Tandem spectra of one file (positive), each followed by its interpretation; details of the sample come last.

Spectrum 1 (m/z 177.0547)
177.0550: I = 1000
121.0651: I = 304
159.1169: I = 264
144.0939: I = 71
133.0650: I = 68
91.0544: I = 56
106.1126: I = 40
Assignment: Tentatively herniarin, COc1ccc2ccc(=O)oc2c1 or a related isomer (C10H8O3, [M+H]+). Retention time: 967 s.
Possible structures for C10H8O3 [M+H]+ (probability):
  herniarin, COc1ccc2ccc(=O)oc2c1, p=0.48
  6-methoxycoumarin, COc1ccc2oc(=O)ccc2c1, p=0.06
  6-methoxy-3-methylidene-2-benzofuran-1-one, C=C1OC(=O)c2cc(OC)ccc21, p=0.04
  something else, p=0.42
Peak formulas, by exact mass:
  91.0544 C7H7+ (loss of C3H2O3)
  121.0651 C8H9O+ (loss of C2O2)
  133.0650 C9H9O+ (loss of CO2)
  177.0550 precursor

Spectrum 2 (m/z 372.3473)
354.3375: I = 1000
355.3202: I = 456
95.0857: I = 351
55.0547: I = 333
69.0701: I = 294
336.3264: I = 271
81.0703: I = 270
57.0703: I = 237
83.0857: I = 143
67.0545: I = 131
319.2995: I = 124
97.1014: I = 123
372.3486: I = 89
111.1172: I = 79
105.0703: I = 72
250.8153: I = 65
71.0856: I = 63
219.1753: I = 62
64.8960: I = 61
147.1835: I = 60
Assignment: Likely formula C22H45NO3 ([M+H]+, ion C22H46NO3+). Retention time: 1109 s.
Peak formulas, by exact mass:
  55.0547 C4H7+
  57.0703 C4H9+
  67.0545 C5H7+
  69.0701 C5H9+
  71.0856 C5H11+
  81.0703 C6H9+
  83.0857 C6H11+
  95.0857 C7H11+
  97.1014 C7H13+
  105.0703 C8H9+
  111.1172 C8H15+
  319.2995 C22H39O+ (loss of 2 H2O + NH3)
  336.3264 C22H42NO+ (loss of 2 H2O)
  354.3375 C22H44NO2+ (loss of H2O)
  372.3486 precursor

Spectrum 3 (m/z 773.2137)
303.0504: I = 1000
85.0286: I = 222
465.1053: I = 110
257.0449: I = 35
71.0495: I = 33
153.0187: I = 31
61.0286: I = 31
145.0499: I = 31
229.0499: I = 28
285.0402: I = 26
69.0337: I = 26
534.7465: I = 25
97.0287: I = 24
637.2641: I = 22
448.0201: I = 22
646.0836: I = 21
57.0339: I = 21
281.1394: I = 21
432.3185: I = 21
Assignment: Likely formula C33H40O21 ([M+H]+, ion C33H41O21+). Retention time: 643 s.
Possible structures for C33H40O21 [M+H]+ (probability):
  CC1OC(OC2C(Oc3c(-c4ccc(O)c(O)c4)oc4cc(OC5OC(CO)C(O)C(O)C5O)cc(O)c4c3=O)OC(CO)C(O)C2O)C(O)C(O)C1O, p=0.08
  CC1OC(OCC2OC(Oc3c(-c4ccc(O)cc4)oc4cc(O)c(OC5OC(CO)C(O)C(O)C5O)c(O)c4c3=O)C(O)C(O)C2O)C(O)C(O)C1O, p=0.04
  CC1OC(OCC2OC(Oc3cc(O)c4c(=O)c(OC5OC(CO)C(O)C(O)C5O)c(-c5ccc(O)c(O)c5)oc4c3)C(O)C(O)C2O)C(O)C(O)C1O, p=0.03
  something else, p=0.85
Peak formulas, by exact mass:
  85.0286 C4H5O2+
  303.0504 C15H11O7+

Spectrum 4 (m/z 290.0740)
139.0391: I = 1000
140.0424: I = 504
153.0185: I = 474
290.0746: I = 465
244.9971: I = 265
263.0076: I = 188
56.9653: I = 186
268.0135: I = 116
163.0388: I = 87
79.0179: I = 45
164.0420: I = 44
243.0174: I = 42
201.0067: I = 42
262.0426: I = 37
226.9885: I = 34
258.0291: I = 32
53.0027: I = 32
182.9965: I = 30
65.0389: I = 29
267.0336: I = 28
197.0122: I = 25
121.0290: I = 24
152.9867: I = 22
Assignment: Likely formula C15H12O6 ([M+H]+, ion C15H13O6+). The selected precursor is its M+1 isotope peak. Retention time: 525 s.

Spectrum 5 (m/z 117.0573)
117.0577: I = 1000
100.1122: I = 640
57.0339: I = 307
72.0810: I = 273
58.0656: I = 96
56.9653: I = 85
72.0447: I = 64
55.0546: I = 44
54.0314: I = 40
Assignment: No annotation. Retention time: 407 s.

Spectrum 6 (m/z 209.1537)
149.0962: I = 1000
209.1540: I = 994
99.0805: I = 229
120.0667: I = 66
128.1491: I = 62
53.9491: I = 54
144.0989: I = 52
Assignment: Likely formula C13H20O2 ([M+H]+, ion C13H21O2+). Retention time: 1037 s.
Peak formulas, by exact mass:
  99.0805 C6H11O+ (loss of C7H10O)
  149.0962 C10H13O+ (loss of C3H8O)
  209.1540 precursor

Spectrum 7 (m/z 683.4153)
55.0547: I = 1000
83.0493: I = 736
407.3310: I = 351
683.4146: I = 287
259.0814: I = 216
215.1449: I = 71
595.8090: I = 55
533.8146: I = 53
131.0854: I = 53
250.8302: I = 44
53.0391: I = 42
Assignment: Formula candidates: C40H59O9+ 0.78. The first would be C40H58O9 as [M+H]+. Under C40H59O9+: assigned ions: 407.3310 C29H43O+, 259.0814 C11H15O7+, 131.0854 C10H11+, 83.0493 C5H7O+, 55.0547 C4H7+, 53.0391 C4H5+. Retention time: 1005 s.

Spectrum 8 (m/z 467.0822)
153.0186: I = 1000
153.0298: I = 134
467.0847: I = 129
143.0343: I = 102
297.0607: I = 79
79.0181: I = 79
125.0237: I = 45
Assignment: Tentatively O=C(OCC1OC(OC(=O)c2cc(O)c(O)c(O)c2)C(O)C(O)C1O)c1cc(O)c(O)c(O)c1 or a related isomer (C20H20O14, [M+H-H2O]+). Retention time: 520 s.
Possible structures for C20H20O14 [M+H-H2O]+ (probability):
  Hamamelitannin, O=C(OCC1OC(O)C(O)(COC(=O)c2cc(O)c(O)c(O)c2)C1O)c1cc(O)c(O)c(O)c1, p=0.10
  O=C(OCC1OC(O)C(OC(=O)c2cc(O)c(O)c(O)c2)C(O)C1O)c1cc(O)c(O)c(O)c1, p=0.09
  O=C(OCC1OC(OC(=O)c2cc(O)c(O)c(O)c2)C(O)C(O)C1O)c1cc(O)c(O)c(O)c1, p=0.08
  O=CC(O)C(O)C(OC(=O)c1cc(O)c(O)c(O)c1)C(O)COC(=O)c1cc(O)c(O)c(O)c1, p=0.06
  O=C(OCC1OC(O)C(O)C(OC(=O)c2cc(O)c(O)c(O)c2)C1O)c1cc(O)c(O)c(O)c1, p=0.04
  something else, p=0.63
Peak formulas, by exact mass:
  79.0181 C5H3O+
  125.0237 C6H5O3+
  143.0343 C6H7O4+
  153.0186 C7H5O4+
  297.0607 C13H13O8+ (loss of C7H6O5)
  467.0847 precursor

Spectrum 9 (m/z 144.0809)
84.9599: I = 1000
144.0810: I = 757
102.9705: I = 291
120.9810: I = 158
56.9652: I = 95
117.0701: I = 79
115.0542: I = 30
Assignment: Ion formula probably C10H10N+. Some main peaks are unassigned, so the spectrum may be mixed. Retention time: 380 s.

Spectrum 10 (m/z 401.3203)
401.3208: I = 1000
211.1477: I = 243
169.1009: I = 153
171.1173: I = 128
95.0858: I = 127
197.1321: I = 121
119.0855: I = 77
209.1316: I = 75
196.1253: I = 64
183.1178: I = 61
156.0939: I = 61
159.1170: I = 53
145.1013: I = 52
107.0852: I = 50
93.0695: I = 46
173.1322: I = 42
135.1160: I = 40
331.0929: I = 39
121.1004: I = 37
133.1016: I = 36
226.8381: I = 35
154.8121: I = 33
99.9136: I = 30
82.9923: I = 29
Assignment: Ion formula probably C30H41+. Another ion of the same compound would help confirm this. Retention time: 1003 s.
Peak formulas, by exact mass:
  93.0695 C7H9+
  95.0858 C7H11+
  107.0852 C8H11+
  119.0855 C9H11+
  133.1016 C10H13+
  145.1013 C11H13+
  156.0939 C12H12+•
  159.1170 C12H15+
  169.1009 C13H13+
  171.1173 C13H15+
  173.1322 C13H17+
  183.1178 C14H15+
  196.1253 C15H16+•
  197.1321 C15H17+
  211.1477 C16H19+ (loss of C14H22)
  401.3208 precursor

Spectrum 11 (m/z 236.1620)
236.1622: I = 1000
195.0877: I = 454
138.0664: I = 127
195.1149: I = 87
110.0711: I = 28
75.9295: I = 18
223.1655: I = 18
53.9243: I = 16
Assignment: No confident match or formula. Retention time: 987 s.

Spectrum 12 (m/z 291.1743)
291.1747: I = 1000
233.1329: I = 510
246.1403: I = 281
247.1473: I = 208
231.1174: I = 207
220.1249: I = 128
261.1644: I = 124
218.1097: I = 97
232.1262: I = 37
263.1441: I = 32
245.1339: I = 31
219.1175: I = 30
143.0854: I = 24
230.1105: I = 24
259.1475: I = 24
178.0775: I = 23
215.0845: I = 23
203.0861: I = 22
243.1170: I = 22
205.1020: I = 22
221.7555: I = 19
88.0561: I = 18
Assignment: Ion formula probably C21H23O+. Retention time: 1023 s.
Peak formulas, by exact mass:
  143.0854 C11H11+ (loss of C10H12O)
  203.0861 C16H11+ (loss of C5H12O)
  205.1020 C16H13+ (loss of C5H10O)
  218.1097 C17H14+•
  219.1175 C17H15+ (loss of C4H8O)
  220.1249 C17H16+•
  231.1174 C18H15+ (loss of C3H8O)
  233.1329 C18H17+ (loss of C3H6O)
  243.1170 C19H15+ (loss of C2H8O)
  245.1339 C19H17+ (loss of C2H6O)
  246.1403 C19H18+•
  261.1644 C20H21+ (loss of CH2O)
  263.1441 C19H19O+ (loss of C2H4)
  291.1747 precursor

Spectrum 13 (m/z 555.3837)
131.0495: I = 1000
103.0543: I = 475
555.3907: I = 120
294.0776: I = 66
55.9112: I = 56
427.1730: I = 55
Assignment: Formula candidates: C38H51O3+ 0.50. Low-mass fragments fit 103.0543 C8H7+. Retention time: 1010 s.

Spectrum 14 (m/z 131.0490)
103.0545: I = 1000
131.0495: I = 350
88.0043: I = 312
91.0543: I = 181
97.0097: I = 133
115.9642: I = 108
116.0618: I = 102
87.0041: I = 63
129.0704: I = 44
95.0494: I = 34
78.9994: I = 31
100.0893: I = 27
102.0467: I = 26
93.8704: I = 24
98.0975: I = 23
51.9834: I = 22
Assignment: Tentatively Cinnamic acid, O=C(O)C=Cc1ccccc1 (C9H8O2, [M+H-H2O]+). Retention time: 1010 s.
Possible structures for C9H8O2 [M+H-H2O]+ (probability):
  Cinnamic acid, O=C(O)C=Cc1ccccc1, p=0.66
  something else, p=0.34
Peak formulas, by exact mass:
  103.0545 C8H7+ (loss of CO)
  131.0495 precursor

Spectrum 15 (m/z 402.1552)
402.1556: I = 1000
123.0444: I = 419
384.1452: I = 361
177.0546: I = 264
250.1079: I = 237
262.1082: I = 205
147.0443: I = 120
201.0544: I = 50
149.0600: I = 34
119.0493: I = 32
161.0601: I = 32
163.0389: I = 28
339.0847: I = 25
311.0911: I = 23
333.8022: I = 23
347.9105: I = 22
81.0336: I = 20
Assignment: Tentatively Puerins I-IV, CCN1C(=O)CCC1c1c(O)cc(O)c2c1OC(c1ccc(O)c(O)c1)C(O)C2 (C21H23NO7, [M+H]+). Retention time: 720 s.
Possible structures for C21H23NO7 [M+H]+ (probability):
  Puerins I-IV, CCN1C(=O)CCC1c1c(O)cc(O)c2c1OC(c1ccc(O)c(O)c1)C(O)C2, p=0.60
  CCN1C(=O)CCC1c1c(O)cc2c(c1O)CC(O)C(c1ccc(O)c(O)c1)O2 (in silico), p=0.03
  something else, p=0.37
Peak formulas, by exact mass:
  81.0336 C5H5O+
  119.0493 C8H7O+
  123.0444 C7H7O2+
  147.0443 C9H7O2+
  149.0600 C9H9O2+
  161.0601 C10H9O2+
  163.0389 C9H7O3+
  177.0546 C10H9O3+
  201.0544 C12H9O3+
  250.1079 C13H16NO4+ (loss of C8H8O3)
  262.1082 C14H16NO4+ (loss of C7H8O3)
  311.0911 C18H15O5+ (loss of C3H9NO2)
  384.1452 C21H22NO6+ (loss of H2O)
  402.1556 precursor

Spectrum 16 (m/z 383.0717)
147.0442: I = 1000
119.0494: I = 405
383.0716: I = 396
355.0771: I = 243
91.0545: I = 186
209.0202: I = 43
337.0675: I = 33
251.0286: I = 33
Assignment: Formula candidates: C15H15N2O10+ 0.73. The first would be C15H14N2O10 as [M+H]+. Under C15H15N2O10+: peaks explained: 355.0771 C14H15N2O9+, 209.0202 C8H5N2O5+, 147.0442 C9H7O2+, 119.0494 C8H7O+, 91.0545 C7H7+. Losses from the precursor: CO to 355.0771. Retention time: 385 s.

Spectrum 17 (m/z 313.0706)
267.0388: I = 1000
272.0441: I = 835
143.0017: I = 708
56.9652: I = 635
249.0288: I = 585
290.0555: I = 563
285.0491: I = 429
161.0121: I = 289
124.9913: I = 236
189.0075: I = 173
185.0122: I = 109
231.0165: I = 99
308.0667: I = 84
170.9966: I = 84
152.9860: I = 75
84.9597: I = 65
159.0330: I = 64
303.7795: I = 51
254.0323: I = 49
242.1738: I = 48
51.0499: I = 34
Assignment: Probably not a sample metabolite as such: calcium adduct ion, CaC11H17N2O6+. Retention time: 386 s.

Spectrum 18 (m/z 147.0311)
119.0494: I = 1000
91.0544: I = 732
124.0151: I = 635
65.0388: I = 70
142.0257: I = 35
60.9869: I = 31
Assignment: Low-mass fragments fit 65.0388 C5H5+. Retention time: 496 s.

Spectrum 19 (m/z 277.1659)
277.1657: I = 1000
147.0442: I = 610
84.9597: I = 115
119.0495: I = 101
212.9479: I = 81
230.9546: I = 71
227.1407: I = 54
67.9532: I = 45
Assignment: Tentatively Coumaroyl agmatine, NC(N)=NCCCCNC(=O)C=Cc1ccc(O)cc1 (C14H20N4O2, [M+H]+). Retention time: 393 s.
Possible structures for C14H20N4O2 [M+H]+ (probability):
  Coumaroyl agmatine, NC(N)=NCCCCNC(=O)C=Cc1ccc(O)cc1, p=0.55
  something else, p=0.45
Peak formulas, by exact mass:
  119.0495 C8H7O+ (loss of C6H14N4O)
  147.0442 C9H7O2+ (loss of C5H14N4)
  277.1657 precursor

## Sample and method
Organism or sample type: Camellia sinensis
Acquired on: Thermo Q-Exactive Focus
Study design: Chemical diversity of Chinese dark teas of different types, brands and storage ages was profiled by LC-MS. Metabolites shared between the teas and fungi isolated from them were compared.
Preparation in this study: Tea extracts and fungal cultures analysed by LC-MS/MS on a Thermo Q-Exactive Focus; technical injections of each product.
Treatment: Keemum an tea
Factory: Anhui Huangshan Juhuite Tea Co. Ltd
Material: dark tea leaves
Time: 1 years storage
Project: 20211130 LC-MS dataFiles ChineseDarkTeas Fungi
